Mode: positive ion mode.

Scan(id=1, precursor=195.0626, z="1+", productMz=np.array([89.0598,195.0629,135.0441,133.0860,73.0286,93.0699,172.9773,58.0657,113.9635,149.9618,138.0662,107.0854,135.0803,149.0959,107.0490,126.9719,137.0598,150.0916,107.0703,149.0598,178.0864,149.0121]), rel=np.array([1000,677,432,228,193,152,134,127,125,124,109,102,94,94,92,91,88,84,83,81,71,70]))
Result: Ion formula probably C8H12NaO4+. Estimated probability 0.79. Eluted at 1.3 min.
Assigned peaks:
- 195.0629: C8H12NaO4+ (precursor)
- 137.0598: C8H9O2+ (H3NaO2 lost)
- 135.0441: C8H7O2+ (H5NaO2 lost)
- 107.0703: C4H11O3+ (C4HNaO lost)
- 107.0490: C7H7O+ (CH5NaO3 lost)
- 93.0699: C7H9+
- 89.0598: C4H9O2+
- 73.0286: C3H5O2+

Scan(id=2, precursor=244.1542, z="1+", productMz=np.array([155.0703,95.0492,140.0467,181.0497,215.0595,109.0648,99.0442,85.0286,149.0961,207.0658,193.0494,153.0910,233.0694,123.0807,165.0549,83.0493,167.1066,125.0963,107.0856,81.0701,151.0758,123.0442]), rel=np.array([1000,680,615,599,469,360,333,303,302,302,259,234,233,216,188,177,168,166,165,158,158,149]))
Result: Likely formula C12H18O4 ([M+NH4]+, ion C12H22NO4+). Estimated probability 0.80. Eluted at 1.4 min.
Assigned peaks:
- 167.1066: C10H15O2+ (C2H7NO2 lost)
- 155.0703: C8H11O3+ (C4H11NO lost)
- 153.0910: C9H13O2+ (C3H9NO2 lost)
- 151.0758: C9H11O2+ (C3H11NO2 lost)
- 149.0961: C10H13O+ (C2H9NO3 lost)
- 125.0963: C8H13O+
- 123.0807: C8H11O+
- 123.0442: C7H7O2+
- 109.0648: C7H9O+
- 107.0856: C8H11+
- 99.0442: C5H7O2+
- 95.0492: C6H7O+
- 85.0286: C4H5O2+
- 83.0493: C5H7O+
- 81.0701: C6H9+

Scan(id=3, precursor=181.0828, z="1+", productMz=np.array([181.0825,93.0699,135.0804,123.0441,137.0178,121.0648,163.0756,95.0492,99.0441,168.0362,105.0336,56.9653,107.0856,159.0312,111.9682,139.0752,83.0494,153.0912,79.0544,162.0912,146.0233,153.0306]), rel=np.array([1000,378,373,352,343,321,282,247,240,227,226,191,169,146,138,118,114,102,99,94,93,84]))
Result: Ion formula probably C8H14NaO3+. A better scan would help confirm this. Eluted at 1.4 min.

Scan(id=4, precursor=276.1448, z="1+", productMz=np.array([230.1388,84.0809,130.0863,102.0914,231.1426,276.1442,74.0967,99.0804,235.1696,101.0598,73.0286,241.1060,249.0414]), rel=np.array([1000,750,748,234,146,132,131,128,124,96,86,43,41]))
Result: Ion formula probably C13H18N5O2+. Estimated probability 0.61. Eluted at 1.4 min.
Assigned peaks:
- 276.1442: C13H18N5O2+ (precursor)
- 230.1388: C12H16N5+ (CH2O2 lost)
- 130.0863: C6H12NO2+
- 102.0914: C5H12NO+
- 101.0598: C5H9O2+
- 99.0804: C6H11O+
- 84.0809: C5H10N+
- 74.0967: C4H12N+
- 73.0286: C3H5O2+

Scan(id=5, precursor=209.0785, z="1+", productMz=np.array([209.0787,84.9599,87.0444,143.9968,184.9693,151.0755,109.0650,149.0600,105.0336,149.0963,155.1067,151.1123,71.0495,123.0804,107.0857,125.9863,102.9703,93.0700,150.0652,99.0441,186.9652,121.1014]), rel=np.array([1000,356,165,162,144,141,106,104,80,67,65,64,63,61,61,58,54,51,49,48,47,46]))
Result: Likely formula C9H14O4 ([M+Na]+, ion C9H14NaO4+). This ion alone may not settle the call. Estimated probability 0.77. Eluted at 1.3 min.
Assigned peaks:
- 209.0787: C9H14NaO4+ (precursor)
- 151.0755: C9H11O2+ (H3NaO2 lost)
- 149.0600: C9H9O2+ (H5NaO2 lost)
- 123.0804: C8H11O+ (CH3NaO3 lost)
- 109.0650: C7H9O+
- 107.0857: C8H11+
- 105.0336: C7H5O+
- 99.0441: C5H7O2+
- 93.0700: C7H9+
- 87.0444: C4H7O2+
- 71.0495: C4H7O+

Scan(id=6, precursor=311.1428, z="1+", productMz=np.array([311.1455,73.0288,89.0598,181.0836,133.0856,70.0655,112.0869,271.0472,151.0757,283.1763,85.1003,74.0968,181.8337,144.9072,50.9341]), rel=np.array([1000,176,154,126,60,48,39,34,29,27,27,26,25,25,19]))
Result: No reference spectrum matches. No formula scored well. Low-mass fragments fit 89.0598 C4H9O2+, 85.1003 C6H13+, 74.0968 C4H12N+, 73.0288 C3H5O2+, 70.0655 C4H8N+. Possible markers: 89.0598 (polyethylene glycol unit), 70.0655 (proline immonium). Eluted at 1.4 min.

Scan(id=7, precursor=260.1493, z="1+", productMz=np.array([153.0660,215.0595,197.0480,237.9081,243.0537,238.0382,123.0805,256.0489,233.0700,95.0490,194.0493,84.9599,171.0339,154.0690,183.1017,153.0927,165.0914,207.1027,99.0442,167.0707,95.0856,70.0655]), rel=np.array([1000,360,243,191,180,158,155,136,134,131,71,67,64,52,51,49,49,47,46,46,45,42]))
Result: Ion formula probably C12H22NO5+. Some main peaks are unassigned, so the spectrum may be mixed. Eluted at 1.3 min.

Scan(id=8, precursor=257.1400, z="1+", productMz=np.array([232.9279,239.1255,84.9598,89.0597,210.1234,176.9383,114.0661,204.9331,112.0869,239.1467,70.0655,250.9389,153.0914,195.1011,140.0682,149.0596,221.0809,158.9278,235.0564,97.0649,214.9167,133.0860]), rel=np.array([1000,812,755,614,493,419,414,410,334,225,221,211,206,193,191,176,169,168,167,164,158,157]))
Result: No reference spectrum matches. No formula scored well. Low-mass fragments fit 89.0597 C4H9O2+, 70.0655 C4H8N+. Possible markers: 89.0597 (polyethylene glycol unit), 70.0655 (proline immonium). Eluted at 1.4 min.

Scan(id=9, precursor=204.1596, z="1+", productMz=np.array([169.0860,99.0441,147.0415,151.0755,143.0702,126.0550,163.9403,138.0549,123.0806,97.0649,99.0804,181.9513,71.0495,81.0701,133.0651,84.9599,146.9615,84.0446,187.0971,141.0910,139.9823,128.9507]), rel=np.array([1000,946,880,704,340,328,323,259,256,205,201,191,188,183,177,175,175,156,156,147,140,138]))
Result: Ion formula probably C10H22NO3+. Some main peaks are unassigned, so the spectrum may be mixed. Eluted at 1.3 min.

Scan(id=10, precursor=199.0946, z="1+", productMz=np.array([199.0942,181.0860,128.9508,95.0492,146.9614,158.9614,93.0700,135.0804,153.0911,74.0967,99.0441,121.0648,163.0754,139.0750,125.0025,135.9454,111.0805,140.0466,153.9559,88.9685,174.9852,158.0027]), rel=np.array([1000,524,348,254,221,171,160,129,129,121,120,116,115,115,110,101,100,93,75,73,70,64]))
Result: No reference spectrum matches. No formula scored well. Eluted at 1.4 min.

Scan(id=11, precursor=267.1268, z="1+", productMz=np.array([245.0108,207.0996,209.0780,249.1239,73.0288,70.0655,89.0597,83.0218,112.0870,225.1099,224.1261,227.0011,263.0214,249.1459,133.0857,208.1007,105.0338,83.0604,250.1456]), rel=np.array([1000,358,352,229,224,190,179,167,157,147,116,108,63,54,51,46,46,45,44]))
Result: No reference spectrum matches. No formula scored well. Low-mass fragments fit 89.0597 C4H9O2+, 73.0288 C3H5O2+, 70.0655 C4H8N+. Possible markers: 89.0597 (polyethylene glycol unit), 70.0655 (proline immonium). Eluted at 1.4 min.

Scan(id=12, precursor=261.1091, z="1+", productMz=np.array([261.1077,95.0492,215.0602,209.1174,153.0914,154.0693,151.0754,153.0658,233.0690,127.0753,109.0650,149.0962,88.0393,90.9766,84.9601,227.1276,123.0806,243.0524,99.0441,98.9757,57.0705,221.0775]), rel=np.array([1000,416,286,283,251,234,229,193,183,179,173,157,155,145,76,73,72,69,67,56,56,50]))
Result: Ion formula probably C13H18NaO4+. A better scan would help confirm this. Estimated probability 0.82. Eluted at 1.4 min.
Assigned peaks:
- 261.1077: C13H18NaO4+ (precursor)
- 221.0775: C10H14NaO4+ (C3H4 lost)
- 209.1174: C12H17O3+ (CHNaO lost)
- 153.0914: C9H13O2+
- 151.0754: C9H11O2+
- 149.0962: C10H13O+
- 127.0753: C7H11O2+
- 123.0806: C8H11O+
- 109.0650: C7H9O+
- 99.0441: C5H7O2+
- 95.0492: C6H7O+
- 57.0705: C4H9+

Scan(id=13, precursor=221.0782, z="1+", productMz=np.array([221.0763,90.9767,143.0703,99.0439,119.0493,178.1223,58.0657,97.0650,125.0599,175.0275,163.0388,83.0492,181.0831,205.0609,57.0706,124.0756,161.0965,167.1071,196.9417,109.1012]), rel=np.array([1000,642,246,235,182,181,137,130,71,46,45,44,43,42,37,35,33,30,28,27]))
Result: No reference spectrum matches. No formula scored well. Low-mass fragments fit 58.0657 C3H8N+, 57.0706 C4H9+. Eluted at 1.3 min.

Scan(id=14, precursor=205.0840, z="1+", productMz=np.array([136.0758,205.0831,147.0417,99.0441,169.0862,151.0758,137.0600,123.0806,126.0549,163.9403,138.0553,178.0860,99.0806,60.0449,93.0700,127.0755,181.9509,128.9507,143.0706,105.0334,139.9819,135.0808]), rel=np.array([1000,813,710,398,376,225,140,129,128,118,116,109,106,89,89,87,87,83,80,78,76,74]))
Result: Likely formula C10H14O3 ([M+Na]+, ion C10H14NaO3+). A better scan would help confirm this. Estimated probability 0.70. Eluted at 1.3 min.
Assigned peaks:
- 205.0831: C10H14NaO3+ (precursor)
- 169.0862: C9H13O3+ (CHNa lost)
- 151.0758: C9H11O2+ (CH3NaO lost)
- 147.0417: C7H8NaO2+ (C3H6O lost)
- 143.0706: C7H11O3+ (C3H3Na lost)
- 137.0600: C8H9O2+ (C2H5NaO lost)
- 135.0808: C9H11O+ (CH3NaO2 lost)
- 127.0755: C7H11O2+ (C3H3NaO lost)
- 123.0806: C8H11O+ (C2H3NaO2 lost)
- 105.0334: C7H5O+
- 99.0806: C6H11O+
- 99.0441: C5H7O2+
- 93.0700: C7H9+

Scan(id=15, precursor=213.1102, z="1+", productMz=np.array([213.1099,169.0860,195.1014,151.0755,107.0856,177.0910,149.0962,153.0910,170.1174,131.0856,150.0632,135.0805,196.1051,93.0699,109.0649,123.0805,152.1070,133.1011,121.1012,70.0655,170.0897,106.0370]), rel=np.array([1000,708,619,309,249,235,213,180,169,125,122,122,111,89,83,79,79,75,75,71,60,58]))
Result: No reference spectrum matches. No formula scored well. Low-mass fragments fit 133.1011 C10H13+, 121.1012 C9H13+, 107.0856 C8H11+, 93.0699 C7H9+, 70.0655 C4H8N+. Eluted at 1.4 min.

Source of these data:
Sample origin: Homo sapiens
Instrument: Q Exactive
Sample: extract: ethanol-water (9:1); time: day 5; method: C18 reverse phase, positive ESI, Q Exactive; material: oral cavity swab
MassIVE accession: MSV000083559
